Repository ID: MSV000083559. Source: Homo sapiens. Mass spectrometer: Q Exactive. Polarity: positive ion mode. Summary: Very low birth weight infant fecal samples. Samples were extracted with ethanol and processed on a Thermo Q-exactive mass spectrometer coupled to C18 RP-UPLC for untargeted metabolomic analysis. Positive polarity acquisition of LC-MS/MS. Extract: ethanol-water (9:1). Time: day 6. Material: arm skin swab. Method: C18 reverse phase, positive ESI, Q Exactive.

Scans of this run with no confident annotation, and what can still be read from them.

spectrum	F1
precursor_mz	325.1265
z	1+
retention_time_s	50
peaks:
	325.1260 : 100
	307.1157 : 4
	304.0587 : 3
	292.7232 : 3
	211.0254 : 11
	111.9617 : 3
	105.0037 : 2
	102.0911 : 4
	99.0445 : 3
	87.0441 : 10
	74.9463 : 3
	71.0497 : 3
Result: Ion formula probably C14H22NaO7+. This scan alone may not settle the call.

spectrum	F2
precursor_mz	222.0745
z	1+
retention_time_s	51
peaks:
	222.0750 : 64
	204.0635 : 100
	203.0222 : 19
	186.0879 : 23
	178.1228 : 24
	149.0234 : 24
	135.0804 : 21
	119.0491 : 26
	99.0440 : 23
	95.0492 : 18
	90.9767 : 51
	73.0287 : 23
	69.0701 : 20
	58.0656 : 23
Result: Ion formula probably C11H12NO4+. This scan alone may not settle the call.

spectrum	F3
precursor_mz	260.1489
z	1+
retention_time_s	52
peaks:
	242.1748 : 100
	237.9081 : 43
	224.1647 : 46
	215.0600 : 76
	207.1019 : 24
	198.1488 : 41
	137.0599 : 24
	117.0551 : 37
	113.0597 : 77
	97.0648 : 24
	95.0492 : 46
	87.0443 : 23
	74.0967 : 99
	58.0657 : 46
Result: Ion formula probably C12H22NO5+. (p = 0.73).
Peak formulas, by exact mass: 87.0443 C4H7O2+; 95.0492 C6H7O+; 97.0648 C6H9O+; 113.0597 C6H9O2+; 117.0551 C5H9O3+; 137.0599 C8H9O2+; 198.1488 C11H20NO2+ loss of CH2O3; 207.1019 C12H15O3+ loss of 2 H2O + NH3

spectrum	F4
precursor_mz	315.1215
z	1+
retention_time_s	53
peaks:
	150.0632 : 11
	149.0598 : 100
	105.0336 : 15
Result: Likely Diethylene glycol dibenzoate, O=C(OCCOCCOC(=O)c1ccccc1)c1ccccc1 (C18H18O5, [M+H]+). (p = 0.84).
Peak formulas, by exact mass: 105.0336 C7H5O+ benzoyl; 149.0598 C9H9O2+
Structure candidates for C18H18O5 [M+H]+, most likely first: 0.84 Diethylene glycol dibenzoate, O=C(OCCOCCOC(=O)c1ccccc1)c1ccccc1; 0.16 not listed

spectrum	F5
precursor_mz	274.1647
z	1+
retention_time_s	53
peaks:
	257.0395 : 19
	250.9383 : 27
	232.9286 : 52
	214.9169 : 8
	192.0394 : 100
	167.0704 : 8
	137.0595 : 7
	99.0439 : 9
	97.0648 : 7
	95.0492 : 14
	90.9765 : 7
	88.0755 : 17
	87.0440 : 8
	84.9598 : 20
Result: Low-mass fragments fit 88.0755 C4H10NO+, 87.0440 C4H7O2+.

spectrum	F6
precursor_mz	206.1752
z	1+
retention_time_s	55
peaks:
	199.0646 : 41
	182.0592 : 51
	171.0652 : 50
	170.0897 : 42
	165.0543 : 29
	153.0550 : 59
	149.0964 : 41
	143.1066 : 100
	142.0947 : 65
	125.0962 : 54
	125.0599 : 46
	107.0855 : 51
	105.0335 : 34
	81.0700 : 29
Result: Ion C10H24NO3+, likely [M+NH4]+ of C10H20O3; structure open. Some main peaks are unassigned, so the spectrum may be mixed.

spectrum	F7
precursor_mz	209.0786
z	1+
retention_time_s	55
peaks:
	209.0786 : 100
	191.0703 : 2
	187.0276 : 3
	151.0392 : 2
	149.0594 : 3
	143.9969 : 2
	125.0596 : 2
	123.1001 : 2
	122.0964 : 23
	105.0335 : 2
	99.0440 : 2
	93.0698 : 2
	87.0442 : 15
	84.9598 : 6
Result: The ion is C9H14NaO4+. Another ion of the same compound would help confirm this.

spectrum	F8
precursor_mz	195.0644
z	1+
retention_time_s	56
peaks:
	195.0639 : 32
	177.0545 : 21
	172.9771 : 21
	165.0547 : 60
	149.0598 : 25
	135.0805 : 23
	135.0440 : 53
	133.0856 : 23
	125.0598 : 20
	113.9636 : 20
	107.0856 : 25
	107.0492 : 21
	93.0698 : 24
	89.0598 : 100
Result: The ion is C10H11O4+. (p = 0.98).
Peak formulas, by exact mass: 93.0698 C7H9+; 107.0492 C7H7O+ loss of C3H4O3; 107.0856 C8H11+ loss of C2O4; 125.0598 C7H9O2+ loss of C3H2O2; 135.0440 C8H7O2+ loss of C2H4O2; 149.0598 C9H9O2+ loss of CH2O2; 165.0547 C9H9O3+ loss of CH2O; 177.0545 C10H9O3+ loss of H2O; 195.0639 C10H11O4+ precursor
